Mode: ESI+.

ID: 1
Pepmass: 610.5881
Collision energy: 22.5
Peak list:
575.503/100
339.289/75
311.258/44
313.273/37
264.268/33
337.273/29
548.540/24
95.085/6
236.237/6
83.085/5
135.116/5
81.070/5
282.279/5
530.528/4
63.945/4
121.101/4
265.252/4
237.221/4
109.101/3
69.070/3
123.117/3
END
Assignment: Small ions: 95.085 C7H11+, 83.085 C6H11+. Formula: undetermined. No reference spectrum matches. The spectrum may be mixed. RT = 9.8 min

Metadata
Sample origin: Homo sapiens
Acquired on: Thermo Q Exactive Orbitrap
Sample: method: Reversed phase; Acquity CSH C18 (100 x 2.1mm, 1.7um); treatment: desaturase inhibitor; time: 24 h; material: HepG2 cells; strain: HepG2
Title: Monophasic lipidomics extraction in cancer cell line
